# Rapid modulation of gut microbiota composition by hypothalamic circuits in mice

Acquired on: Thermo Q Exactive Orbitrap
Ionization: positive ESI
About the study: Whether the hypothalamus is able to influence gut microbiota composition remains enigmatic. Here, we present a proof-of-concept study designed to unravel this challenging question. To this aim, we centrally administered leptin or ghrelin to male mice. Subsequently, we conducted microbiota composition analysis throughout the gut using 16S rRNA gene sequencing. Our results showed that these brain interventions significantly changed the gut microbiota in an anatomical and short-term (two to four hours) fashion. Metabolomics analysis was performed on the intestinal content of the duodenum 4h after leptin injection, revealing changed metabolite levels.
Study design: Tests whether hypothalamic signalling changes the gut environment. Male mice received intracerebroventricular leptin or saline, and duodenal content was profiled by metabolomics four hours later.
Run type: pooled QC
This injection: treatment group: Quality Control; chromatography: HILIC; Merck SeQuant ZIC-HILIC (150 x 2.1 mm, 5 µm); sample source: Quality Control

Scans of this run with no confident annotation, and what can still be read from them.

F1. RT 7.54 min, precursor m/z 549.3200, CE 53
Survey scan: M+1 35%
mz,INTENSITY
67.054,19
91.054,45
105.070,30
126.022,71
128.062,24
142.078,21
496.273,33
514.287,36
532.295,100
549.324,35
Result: Best ion formula, uncertain: C26H49N2O8S+. This spectrum alone may not be enough to confirm it. Confidence 0.73.
Peak assignments: 67.054 C5H7+; 91.054 C7H7+; 105.070 C8H9+; 126.022 C2H8NO3S+; 128.062 C10H8+•; 142.078 C11H10+•; 496.273 C26H42NO6S+ (2 H2O + NH3 lost); 532.295 C26H46NO8S+ (NH3 lost); 549.324 C26H49N2O8S+ precursor

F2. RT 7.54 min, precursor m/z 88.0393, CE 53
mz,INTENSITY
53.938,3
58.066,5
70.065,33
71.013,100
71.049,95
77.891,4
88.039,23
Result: The ion is C3H6NO2+. A better scan would help confirm this. The spectrum may be mixed.

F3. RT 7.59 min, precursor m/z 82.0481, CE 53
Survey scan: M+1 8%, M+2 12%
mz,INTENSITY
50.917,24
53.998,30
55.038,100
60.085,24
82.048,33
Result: The ion is C4H5N2+. The selected precursor is its M+1 isotope peak.

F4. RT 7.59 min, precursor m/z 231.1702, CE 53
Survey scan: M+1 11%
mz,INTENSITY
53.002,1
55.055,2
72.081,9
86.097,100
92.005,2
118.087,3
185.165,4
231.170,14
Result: Tentatively H-Ile-Val-OH, CCC(C)C(N)C(=O)NC(C(=O)O)C(C)C or a related isomer (C11H22N2O3, [M+H]+). Likely class: Carboxylic acids and derivatives. Confidence 0.52.
Peak assignments: 72.081 C4H10N+; 86.097 C5H12N+; 231.170 C11H23N2O3+ precursor
Possible structures for C11H22N2O3 [M+H]+ (probability): H-Ile-Val-OH, CCC(C)C(N)C(=O)NC(C(=O)O)C(C)C: 0.52; Leucylvaline, CC(C)CC(N)C(=O)NC(C(=O)O)C(C)C: 0.06; not listed: 0.42

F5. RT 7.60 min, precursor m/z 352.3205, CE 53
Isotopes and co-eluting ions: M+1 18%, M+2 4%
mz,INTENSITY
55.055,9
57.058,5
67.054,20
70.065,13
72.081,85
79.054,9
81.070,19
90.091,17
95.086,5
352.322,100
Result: Tentatively 2-(dimethylamino)ethyl (9Z,12Z)-octadeca-9,12-dienoate, CCCCCC=CCC=CCCCCCCCC(=O)OCCN(C)C or a related isomer (C22H41NO2, [M+H]+). Likely class: Fatty Acyls. Confidence 0.55.
Peak assignments: 55.055 C4H7+; 67.054 C5H7+; 70.065 C4H8N+; 72.081 C4H10N+; 79.054 C6H7+; 81.070 C6H9+; 90.091 C4H12NO+; 95.086 C7H11+; 352.322 C22H42NO2+ precursor
Possible structures for C22H41NO2 [M+H]+ (probability): 2-(dimethylamino)ethyl (9Z,12Z)-octadeca-9,12-dienoate, CCCCCC=CCC=CCCCCCCCC(=O)OCCN(C)C: 0.55; N-(1-hydroxybutan-2-yl)octadeca-9,12-dienamide, CCCCCC=CCC=CCCCCCCCC(=O)NC(CC)CO: 0.05; not listed: 0.40

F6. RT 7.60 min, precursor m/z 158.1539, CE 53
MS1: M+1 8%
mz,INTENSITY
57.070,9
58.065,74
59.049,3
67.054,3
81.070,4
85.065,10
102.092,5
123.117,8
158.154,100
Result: [M+H]+ of C9H19NO, probably 2,2,6,6-Tetramethyl-4-piperidinol, CC1(C)CC(O)CC(C)(C)N1. Confidence 0.77.
Peak assignments: 57.070 C4H9+; 58.065 C3H8N+; 67.054 C5H7+ (C4H13NO lost); 81.070 C6H9+ (C3H11NO lost); 85.065 C5H9O+ (C4H11N lost); 102.092 C5H12NO+ (C4H8 lost); 123.117 C9H15+ (H2O + NH3 lost); 158.154 C9H20NO+ precursor
Possible structures for C9H19NO [M+H]+ (probability): 2,2,6,6-Tetramethyl-4-piperidinol, CC1(C)CC(O)CC(C)(C)N1: 0.77; not listed: 0.23

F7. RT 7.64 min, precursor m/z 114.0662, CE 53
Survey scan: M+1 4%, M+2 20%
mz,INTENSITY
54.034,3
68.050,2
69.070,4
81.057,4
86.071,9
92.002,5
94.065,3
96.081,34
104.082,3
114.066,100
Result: The ion is C4H8N3O+.

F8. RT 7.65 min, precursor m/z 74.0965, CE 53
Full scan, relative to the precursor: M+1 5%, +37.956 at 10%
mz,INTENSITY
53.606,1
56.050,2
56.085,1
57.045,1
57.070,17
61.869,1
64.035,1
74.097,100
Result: The ion is C4H12N+. Likely class: Organonitrogen compounds. Confidence 1.00.
Peak assignments: 57.070 C4H9+ (NH3 lost); 74.097 C4H12N+ precursor

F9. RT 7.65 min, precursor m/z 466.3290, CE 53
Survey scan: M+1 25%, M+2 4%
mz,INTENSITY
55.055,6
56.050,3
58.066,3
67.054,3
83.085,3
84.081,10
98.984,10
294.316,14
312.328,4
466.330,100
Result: Probably LPE O-18:1, C23H48NO6P, as [M+H]+. Confidence 0.78.
Peak assignments: 55.055 C4H7+; 56.050 C3H6N+; 58.066 C3H8N+; 67.054 C5H7+; 83.085 C6H11+; 84.081 C5H10N+; 98.984 H4O4P+; 294.316 C20H40N+; 466.330 C23H49NO6P+ precursor

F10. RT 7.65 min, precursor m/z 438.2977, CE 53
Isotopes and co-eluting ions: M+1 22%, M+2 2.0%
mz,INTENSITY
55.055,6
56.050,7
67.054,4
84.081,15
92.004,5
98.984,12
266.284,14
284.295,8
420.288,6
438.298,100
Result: Tentatively the lipid LPE O-16:1 (C21H44NO6P, [M+H]+). Confidence 0.78.
Peak assignments: 55.055 C4H7+; 56.050 C3H6N+; 67.054 C5H7+; 84.081 C5H10N+; 98.984 H4O4P+; 266.284 C18H36N+; 284.295 C18H38NO+; 420.288 C21H43NO5P+ (H2O lost); 438.298 C21H45NO6P+ precursor

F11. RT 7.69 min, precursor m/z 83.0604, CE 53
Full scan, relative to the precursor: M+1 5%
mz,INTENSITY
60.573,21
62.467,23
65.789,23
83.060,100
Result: The ion is C4H7N2+. A better scan would help confirm this.

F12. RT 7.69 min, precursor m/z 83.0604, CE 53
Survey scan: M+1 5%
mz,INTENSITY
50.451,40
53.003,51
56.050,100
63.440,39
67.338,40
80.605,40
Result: Likely formula C4H6N2 ([M+H]+, ion C4H7N2+). Some main peaks are unassigned, so the spectrum may be mixed.

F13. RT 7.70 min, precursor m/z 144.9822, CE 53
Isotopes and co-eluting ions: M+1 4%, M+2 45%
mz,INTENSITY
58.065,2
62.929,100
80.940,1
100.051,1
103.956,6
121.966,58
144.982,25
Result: Reads as inorganic or metal-containing ion. Confidence 0.80.

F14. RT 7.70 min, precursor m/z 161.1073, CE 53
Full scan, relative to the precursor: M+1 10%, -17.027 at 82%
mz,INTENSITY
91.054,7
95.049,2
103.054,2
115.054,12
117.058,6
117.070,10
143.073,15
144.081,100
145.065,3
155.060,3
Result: [M+H]+ of C10H12N2, probably Tryptamine, NCCc1c[nH]c2ccccc12. Likely class: Indoles and derivatives. Confidence 0.82.
Peak assignments: 91.054 C7H7+ (C3H6N2 lost); 115.054 C9H7+ (CH6N2 lost); 117.070 C9H9+ (CH4N2 lost); 143.073 C10H9N+•; 144.081 C10H10N+ (NH3 lost)
Possible structures for C10H12N2 [M+H]+ (probability): Tryptamine, NCCc1c[nH]c2ccccc12: 0.82; not listed: 0.18

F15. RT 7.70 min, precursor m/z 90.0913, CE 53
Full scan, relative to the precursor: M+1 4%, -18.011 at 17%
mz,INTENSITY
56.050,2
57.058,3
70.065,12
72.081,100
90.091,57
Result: [M+H]+ of C4H11NO, probably Dimethylethanolamine, CN(C)CCO. Likely class: Organonitrogen compounds. Confidence 0.77.
Peak assignments: 72.081 C4H10N+ (H2O lost); 90.091 C4H12NO+ precursor
Possible structures for C4H11NO [M+H]+ (probability): Dimethylethanolamine, CN(C)CCO: 0.77; not listed: 0.23
